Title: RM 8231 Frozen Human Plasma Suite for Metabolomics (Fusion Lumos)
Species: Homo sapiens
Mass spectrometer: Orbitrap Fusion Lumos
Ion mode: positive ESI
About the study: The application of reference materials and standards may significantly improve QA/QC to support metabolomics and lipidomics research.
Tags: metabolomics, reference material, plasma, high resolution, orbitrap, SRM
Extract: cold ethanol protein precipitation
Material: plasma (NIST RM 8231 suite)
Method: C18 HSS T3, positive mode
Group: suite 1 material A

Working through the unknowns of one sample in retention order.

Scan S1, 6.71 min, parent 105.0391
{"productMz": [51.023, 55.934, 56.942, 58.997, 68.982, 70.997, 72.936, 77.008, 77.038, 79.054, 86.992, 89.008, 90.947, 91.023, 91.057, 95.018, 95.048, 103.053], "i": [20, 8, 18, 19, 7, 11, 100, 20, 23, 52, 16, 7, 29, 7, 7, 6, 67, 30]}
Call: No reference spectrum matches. No formula scored well. Mass differences fit C2H4 to 77.008, C2H6O to 58.997.

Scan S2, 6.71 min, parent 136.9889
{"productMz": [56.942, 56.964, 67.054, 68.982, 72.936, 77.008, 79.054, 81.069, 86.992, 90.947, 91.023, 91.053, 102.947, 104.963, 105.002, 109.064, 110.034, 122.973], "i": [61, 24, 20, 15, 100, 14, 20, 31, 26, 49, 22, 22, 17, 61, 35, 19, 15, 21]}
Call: Reads as iron adduct ion (FeC2H9O3+). Confidence 0.97.

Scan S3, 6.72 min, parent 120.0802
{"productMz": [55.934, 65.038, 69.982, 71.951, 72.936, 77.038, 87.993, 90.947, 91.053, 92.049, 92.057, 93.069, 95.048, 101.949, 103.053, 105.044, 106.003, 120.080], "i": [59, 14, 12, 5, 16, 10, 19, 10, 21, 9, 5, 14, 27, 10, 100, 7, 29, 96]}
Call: Composition C8H10N+; not identified further.

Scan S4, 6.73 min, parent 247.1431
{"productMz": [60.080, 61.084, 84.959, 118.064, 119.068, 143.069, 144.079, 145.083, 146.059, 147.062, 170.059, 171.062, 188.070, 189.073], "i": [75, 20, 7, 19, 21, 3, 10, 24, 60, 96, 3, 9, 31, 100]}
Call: Composition C14H19N2O2+; not identified further. Some main peaks are unassigned, so the spectrum may be mixed.

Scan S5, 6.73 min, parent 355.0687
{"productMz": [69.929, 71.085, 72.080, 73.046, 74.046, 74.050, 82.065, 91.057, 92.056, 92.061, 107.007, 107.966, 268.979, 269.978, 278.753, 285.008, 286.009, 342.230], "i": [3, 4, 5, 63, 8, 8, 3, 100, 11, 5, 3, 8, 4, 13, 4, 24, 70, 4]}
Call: Reads as metal adduct ion. This scan alone may not settle the call. Confidence 0.95.

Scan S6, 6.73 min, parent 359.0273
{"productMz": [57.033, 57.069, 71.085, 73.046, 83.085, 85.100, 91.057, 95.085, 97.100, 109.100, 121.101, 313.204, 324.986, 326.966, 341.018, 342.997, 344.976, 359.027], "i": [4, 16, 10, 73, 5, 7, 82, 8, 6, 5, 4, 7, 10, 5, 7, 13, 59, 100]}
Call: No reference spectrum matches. No formula scored well. Low-mass fragments fit 109.100 C8H13+, 97.100 C7H13+, 95.085 C7H11+, 85.100 C6H13+, 83.085 C6H11+, 71.085 C5H11+, 57.069 C4H9+.

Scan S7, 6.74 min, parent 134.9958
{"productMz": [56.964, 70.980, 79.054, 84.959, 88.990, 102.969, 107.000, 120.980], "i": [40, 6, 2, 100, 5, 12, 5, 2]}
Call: Reads as calcium adduct ion (CaC2H7O4+). Confidence 0.78.

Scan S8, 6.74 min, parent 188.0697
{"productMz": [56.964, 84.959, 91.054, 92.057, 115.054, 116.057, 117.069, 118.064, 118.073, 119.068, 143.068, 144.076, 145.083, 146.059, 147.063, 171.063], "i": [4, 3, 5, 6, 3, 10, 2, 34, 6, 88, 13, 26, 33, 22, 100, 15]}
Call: Composition C11H10NO2+; not identified further. Some main peaks are unassigned, so the spectrum may be mixed.

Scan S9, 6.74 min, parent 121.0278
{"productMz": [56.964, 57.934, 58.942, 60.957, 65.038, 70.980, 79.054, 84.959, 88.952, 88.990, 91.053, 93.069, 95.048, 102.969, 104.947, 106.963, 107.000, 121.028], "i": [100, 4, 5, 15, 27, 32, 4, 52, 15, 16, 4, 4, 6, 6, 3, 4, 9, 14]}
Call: Reads as calcium adduct ion (CaCH9N2O2+). Confidence 0.55.

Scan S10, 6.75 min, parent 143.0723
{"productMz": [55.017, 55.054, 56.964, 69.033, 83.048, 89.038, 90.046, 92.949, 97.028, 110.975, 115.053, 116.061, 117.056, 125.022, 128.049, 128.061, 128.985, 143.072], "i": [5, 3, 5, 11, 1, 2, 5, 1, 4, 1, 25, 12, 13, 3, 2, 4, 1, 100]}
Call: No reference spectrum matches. No formula scored well. Mass differences fit HCN to 116.061. Low-mass fragments fit 128.049 C9H6N+, 115.053 C9H7+, 89.038 C7H5+.

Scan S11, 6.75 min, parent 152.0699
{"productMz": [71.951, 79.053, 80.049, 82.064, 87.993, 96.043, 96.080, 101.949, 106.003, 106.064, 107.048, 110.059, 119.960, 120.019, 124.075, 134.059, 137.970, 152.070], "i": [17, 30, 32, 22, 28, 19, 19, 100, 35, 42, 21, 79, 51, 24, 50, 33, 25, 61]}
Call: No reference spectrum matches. No formula scored well. Mass differences fit H2O to 134.059, CO to 124.075, C2H2O to 110.059, CH2O2 to 106.064. Low-mass fragments fit 124.075 C7H10NO+, 110.059 C6H8NO+, 107.048 C7H7O+, 106.064 C7H8N+, 96.080 C6H10N+, 96.043 C5H6NO+, 82.064 C5H8N+, 80.049 C5H6N+, 79.053 C6H7+.

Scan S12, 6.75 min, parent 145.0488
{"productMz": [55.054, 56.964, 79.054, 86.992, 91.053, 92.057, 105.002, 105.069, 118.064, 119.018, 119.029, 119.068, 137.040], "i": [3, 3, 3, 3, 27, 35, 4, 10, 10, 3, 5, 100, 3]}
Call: Composition C6H9O4+; not identified further. This scan alone may not settle the call. Some main peaks are unassigned, so the spectrum may be mixed.

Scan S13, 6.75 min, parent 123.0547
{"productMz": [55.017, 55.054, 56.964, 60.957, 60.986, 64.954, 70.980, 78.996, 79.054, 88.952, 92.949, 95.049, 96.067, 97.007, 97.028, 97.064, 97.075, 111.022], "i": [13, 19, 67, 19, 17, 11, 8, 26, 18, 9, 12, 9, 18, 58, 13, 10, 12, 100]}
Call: Composition C6H7N2O+; not identified further. This scan alone may not settle the call. Some main peaks are unassigned, so the spectrum may be mixed.

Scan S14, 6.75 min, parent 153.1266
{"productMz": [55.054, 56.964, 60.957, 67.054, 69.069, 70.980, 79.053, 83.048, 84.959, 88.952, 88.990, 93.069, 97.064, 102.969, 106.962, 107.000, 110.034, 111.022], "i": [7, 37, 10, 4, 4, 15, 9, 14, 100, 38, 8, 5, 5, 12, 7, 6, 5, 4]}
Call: Ion C10H17O+, likely [M+H]+ of C10H16O; structure open. Some main peaks are unassigned, so the spectrum may be mixed.

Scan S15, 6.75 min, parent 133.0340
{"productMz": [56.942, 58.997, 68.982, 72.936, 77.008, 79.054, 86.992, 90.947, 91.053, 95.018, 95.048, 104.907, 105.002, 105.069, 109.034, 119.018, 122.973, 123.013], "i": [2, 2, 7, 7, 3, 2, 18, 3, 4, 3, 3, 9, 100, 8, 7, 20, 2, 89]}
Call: Reads as magnesium adduct ion (MgC3H9O4+). Confidence 0.97.

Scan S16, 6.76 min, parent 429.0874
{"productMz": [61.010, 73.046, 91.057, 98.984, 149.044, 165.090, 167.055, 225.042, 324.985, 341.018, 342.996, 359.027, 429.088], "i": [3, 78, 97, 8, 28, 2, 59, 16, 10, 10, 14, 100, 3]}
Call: Reads as siloxane background ion. Confidence 0.95.

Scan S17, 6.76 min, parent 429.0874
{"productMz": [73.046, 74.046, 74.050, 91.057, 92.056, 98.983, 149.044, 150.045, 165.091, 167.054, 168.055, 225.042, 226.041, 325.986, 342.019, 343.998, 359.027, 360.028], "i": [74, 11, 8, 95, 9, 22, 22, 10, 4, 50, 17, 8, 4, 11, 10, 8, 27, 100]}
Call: Reads as siloxane background ion. This scan alone may not settle the call. Confidence 0.93.

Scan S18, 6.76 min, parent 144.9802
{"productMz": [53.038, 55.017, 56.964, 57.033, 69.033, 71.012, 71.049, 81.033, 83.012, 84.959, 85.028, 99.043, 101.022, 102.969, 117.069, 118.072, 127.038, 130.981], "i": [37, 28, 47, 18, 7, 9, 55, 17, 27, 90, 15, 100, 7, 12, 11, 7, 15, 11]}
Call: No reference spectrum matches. No formula scored well. Mass differences fit C2H2O to 102.969, C2H4O2 to 84.959. Low-mass fragments fit 83.012 C4H3O2+.

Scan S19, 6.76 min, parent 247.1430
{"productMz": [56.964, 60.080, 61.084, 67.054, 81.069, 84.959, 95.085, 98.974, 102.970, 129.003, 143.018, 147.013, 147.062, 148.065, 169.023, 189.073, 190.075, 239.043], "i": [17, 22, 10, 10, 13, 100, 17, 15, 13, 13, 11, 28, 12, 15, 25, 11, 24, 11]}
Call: Composition C14H19N2O2+; not identified further. This scan alone may not settle the call. Some main peaks are unassigned, so the spectrum may be mixed.

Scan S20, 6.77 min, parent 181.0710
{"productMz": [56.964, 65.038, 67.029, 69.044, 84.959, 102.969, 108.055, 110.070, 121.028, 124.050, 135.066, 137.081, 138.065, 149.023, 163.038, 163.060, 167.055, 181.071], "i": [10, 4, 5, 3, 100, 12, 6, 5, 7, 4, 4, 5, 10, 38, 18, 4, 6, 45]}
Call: Composition C7H9N4O2+; not identified further. This scan alone may not settle the call. Some main peaks are unassigned, so the spectrum may be mixed.

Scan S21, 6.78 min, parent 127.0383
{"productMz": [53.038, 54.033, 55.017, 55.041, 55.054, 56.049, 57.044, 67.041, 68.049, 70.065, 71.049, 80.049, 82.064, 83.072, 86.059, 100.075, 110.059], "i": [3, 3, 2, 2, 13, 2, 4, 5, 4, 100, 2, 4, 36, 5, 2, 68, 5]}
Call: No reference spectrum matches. No formula scored well. Low-mass fragments fit 55.054 C4H7+.

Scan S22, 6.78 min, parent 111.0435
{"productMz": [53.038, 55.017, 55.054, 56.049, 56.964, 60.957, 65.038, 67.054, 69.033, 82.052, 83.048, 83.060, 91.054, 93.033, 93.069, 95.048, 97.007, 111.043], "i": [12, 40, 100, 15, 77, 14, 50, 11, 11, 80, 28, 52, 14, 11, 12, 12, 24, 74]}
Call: Ion C6H7O2+, likely [M+H]+ of C6H6O2; structure open.

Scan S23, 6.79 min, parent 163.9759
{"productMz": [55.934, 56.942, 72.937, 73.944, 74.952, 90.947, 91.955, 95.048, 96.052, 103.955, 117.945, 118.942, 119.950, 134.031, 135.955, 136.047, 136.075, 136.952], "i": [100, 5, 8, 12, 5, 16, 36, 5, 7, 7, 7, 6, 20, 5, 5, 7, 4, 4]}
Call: Reads as inorganic or metal-containing ion. Confidence 0.80.

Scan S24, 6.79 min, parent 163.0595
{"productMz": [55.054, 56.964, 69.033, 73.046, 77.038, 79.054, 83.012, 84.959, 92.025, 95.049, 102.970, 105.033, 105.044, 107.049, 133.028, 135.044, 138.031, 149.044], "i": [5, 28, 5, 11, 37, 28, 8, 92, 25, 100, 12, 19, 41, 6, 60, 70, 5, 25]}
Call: Tentative composition C6H11O5+.

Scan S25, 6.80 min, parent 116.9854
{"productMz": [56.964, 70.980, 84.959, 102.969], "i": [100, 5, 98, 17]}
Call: Reads as inorganic or metal-containing ion. Confidence 0.80.
